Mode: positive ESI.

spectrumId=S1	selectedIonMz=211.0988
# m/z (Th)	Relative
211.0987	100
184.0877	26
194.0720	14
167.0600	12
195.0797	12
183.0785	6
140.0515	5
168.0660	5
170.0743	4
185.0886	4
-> Tentatively 2,3-Phenazinediamine, Nc1cc2nc3ccccc3nc2cc1N or a related isomer (C12H10N4, [M+H]+). Estimated probability 0.56. RT 183 s.
Ranked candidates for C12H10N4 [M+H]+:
2,3-Phenazinediamine, Nc1cc2nc3ccccc3nc2cc1N: 0.47
phenazine-2,8-diamine, Nc1ccc2nc3ccc(N)cc3nc2c1: 0.05
phenazine-2,7-diamine, Nc1ccc2nc3cc(N)ccc3nc2c1: 0.05
phenazine-1,3-diamine, Nc1cc(N)c2nc3ccccc3nc2c1: 0.03
other: 0.40
Peak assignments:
211.0987 precursor
194.0720 C12H8N3+ loss of NH3
184.0877 C11H10N3+ loss of HCN
167.0600 C11H7N2+ loss of CH4N2

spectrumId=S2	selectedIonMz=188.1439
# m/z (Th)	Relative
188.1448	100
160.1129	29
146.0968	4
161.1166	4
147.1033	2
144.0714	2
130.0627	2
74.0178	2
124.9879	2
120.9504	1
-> C13H18N+; most likely C13H17N as [M+H]+. No structure assigned. This scan alone may not settle the call. Estimated probability 0.76. RT 182 s.
Ranked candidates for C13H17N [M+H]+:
1,2,3,4,5,6,7,8-octahydroacridine, c1c2c(nc3c1CCCC3)CCCC2: 0.12
other: 0.88
Peak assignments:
188.1448 precursor
160.1129 C11H14N+ loss of C2H4
146.0968 C10H12N+ loss of C3H6

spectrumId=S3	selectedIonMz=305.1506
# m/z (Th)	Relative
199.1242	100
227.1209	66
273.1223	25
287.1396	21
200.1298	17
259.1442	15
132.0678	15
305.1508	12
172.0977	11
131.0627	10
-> C16H21N2O4+; most likely C16H20N2O4 as [M+H]+. No structure assigned. Estimated probability 0.77. RT 190 s.
Peak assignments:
305.1508 precursor
287.1396 C16H19N2O3+ loss of H2O
273.1223 C15H17N2O3+ loss of CH4O
259.1442 C15H19N2O2+ loss of CH2O2
199.1242 C13H15N2+
172.0977 C8H14NO3+

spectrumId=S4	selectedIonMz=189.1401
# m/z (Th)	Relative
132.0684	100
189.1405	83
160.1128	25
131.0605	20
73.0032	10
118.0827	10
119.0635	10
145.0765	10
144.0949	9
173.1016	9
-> C12H17N2+; most likely C12H16N2 as [M+H]+. No structure assigned. This scan alone may not settle the call. Estimated probability 0.93. RT 205 s.
Ranked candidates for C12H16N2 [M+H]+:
2-pentyl-1H-benzimidazole, CCCCCc1nc2ccccc2[nH]1: 0.27
2-(3-methylbutyl)-1H-benzimidazole, CC(C)CCc1nc2ccccc2[nH]1: 0.05
other: 0.68
Peak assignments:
189.1405 precursor
160.1128 C11H14N+ loss of CH3N
145.0765 C9H9N2+ loss of C3H8
131.0605 C8H7N2+ loss of C4H10

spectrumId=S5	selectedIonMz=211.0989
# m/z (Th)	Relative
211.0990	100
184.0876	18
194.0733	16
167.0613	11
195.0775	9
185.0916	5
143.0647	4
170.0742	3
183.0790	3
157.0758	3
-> Tentatively 2,3-Phenazinediamine, Nc1cc2nc3ccccc3nc2cc1N or a related isomer (C12H10N4, [M+H]+). Estimated probability 0.56. RT 182 s.
Ranked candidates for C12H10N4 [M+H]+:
2,3-Phenazinediamine, Nc1cc2nc3ccccc3nc2cc1N: 0.47
phenazine-2,8-diamine, Nc1ccc2nc3ccc(N)cc3nc2c1: 0.05
phenazine-2,7-diamine, Nc1ccc2nc3cc(N)ccc3nc2c1: 0.05
phenazine-1,3-diamine, Nc1cc(N)c2nc3ccccc3nc2c1: 0.03
other: 0.40
Peak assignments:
211.0990 precursor
194.0733 C12H8N3+ loss of NH3
184.0876 C11H10N3+ loss of HCN
167.0613 C11H7N2+ loss of CH4N2
157.0758 C10H9N2+ loss of C2H2N2

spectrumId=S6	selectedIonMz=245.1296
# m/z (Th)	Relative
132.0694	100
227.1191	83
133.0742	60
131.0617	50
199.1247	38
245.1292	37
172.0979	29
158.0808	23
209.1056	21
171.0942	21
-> Tentative composition C14H17N2O2+. Estimated probability 0.58. RT 177 s.
Peak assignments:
245.1292 precursor
227.1191 C14H15N2O+ loss of H2O
209.1056 C14H13N2+ loss of 2 H2O
199.1247 C13H15N2+ loss of CH2O2
133.0742 C8H9N2+
131.0617 C8H7N2+

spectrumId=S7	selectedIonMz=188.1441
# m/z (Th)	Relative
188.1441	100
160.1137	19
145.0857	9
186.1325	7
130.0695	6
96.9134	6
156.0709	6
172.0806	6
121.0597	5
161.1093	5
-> The ion is C13H18N+. This scan alone may not settle the call. RT 184 s.

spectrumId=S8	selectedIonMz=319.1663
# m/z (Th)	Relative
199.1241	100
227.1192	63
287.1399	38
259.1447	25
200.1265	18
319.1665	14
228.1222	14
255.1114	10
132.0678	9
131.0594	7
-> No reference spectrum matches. Candidate ion formulas, none certain: C14H27N2O4S+ 0.08. Precursor loses CH4O to 287.1399, C2H4O2 to 259.1447. RT 217 s.

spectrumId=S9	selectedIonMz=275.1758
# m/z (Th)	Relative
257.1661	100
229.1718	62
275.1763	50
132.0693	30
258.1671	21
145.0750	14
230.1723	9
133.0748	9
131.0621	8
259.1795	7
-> [M+H]+ of C16H22N2O2; best candidate, uncertain: 9-(1H-benzimidazol-2-yl)nonanoic acid, O=C(O)CCCCCCCCc1nc2ccccc2[nH]1. Estimated probability 0.68. RT 223 s.
Ranked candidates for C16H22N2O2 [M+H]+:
9-(1H-benzimidazol-2-yl)nonanoic acid, O=C(O)CCCCCCCCc1nc2ccccc2[nH]1: 0.68
other: 0.32
Peak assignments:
275.1763 precursor
257.1661 C16H21N2O+ loss of H2O
229.1718 C15H21N2+ loss of CH2O2
145.0750 C9H9N2+
131.0621 C8H7N2+

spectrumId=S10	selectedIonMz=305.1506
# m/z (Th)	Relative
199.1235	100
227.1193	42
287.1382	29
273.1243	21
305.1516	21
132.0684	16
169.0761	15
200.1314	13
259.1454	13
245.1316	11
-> C16H21N2O4+; most likely C16H20N2O4 as [M+H]+. No structure assigned. Estimated probability 0.77. RT 189 s.
Peak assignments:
305.1516 precursor
287.1382 C16H19N2O3+ loss of H2O
273.1243 C15H17N2O3+ loss of CH4O
259.1454 C15H19N2O2+ loss of CH2O2
227.1193 C14H15N2O+ loss of C2H6O3
199.1235 C13H15N2+
169.0761 C11H9N2+

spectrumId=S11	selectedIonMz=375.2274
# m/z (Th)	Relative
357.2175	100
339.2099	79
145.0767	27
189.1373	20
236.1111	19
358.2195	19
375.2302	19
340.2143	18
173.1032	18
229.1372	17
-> Tentative composition C21H31N2O4+. Estimated probability 0.60. RT 203 s.
Peak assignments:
375.2302 precursor
357.2175 C21H29N2O3+ loss of H2O
339.2099 C21H27N2O2+ loss of 2 H2O
189.1373 C12H17N2+
145.0767 C9H9N2+

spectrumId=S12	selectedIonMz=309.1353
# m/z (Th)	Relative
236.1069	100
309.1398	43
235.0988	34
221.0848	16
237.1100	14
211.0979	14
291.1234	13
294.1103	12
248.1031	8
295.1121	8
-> Likely metal adduct ion. Estimated probability 0.65. RT 196 s.

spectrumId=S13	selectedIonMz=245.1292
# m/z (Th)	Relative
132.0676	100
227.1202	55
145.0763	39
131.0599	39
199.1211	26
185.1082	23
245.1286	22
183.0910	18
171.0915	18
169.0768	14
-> C14H17N2O2+; most likely C14H16N2O2 as [M+H]+. No structure assigned. Estimated probability 0.83. RT 172 s.
Peak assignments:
245.1286 precursor
227.1202 C14H15N2O+ loss of H2O
199.1211 C13H15N2+ loss of CH2O2
185.1082 C12H13N2+ loss of C2H4O2
183.0910 C12H11N2+ loss of C2H6O2
171.0915 C11H11N2+ loss of C3H6O2
169.0768 C11H9N2+ loss of C3H8O2
145.0763 C9H9N2+
131.0599 C8H7N2+

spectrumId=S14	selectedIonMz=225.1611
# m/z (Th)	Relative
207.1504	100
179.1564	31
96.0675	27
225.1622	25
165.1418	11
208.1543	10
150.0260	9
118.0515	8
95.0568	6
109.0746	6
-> C12H21N2O2+; most likely C12H20N2O2 as [M+H]+. No structure assigned. This scan alone may not settle the call. Estimated probability 0.77. RT 173 s.
Peak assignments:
225.1622 precursor
207.1504 C12H19N2O+ loss of H2O
179.1564 C11H19N2+ loss of CH2O2
109.0746 C6H9N2+

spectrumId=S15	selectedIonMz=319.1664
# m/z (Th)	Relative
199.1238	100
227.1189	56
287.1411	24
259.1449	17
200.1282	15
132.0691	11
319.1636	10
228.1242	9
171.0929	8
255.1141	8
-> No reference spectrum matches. Formula: undetermined. Precursor loses CH4O to 287.1411, C2H4O2 to 259.1449. RT 218 s.

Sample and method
MS platform: impact
Study design: Marine sea surface water and sea spray aerosol samples were collected over a period of weeks in a mesocosm-type study (CAICE). Surface water was extracted on C18 or carbon (CARB) solid-phase filters and compared with aerosol samples by LC-MS.
Preparation in this study: Sea surface water extracted on C18 or carbon solid phase; aerosol collected as sea spray; injections of 5-20 uL; reversed-phase LC on Bruker maXis Impact QTOF.
Material: sea surface water
Method: injection 20 uL
Extract: carbon solid-phase filter
Dataset: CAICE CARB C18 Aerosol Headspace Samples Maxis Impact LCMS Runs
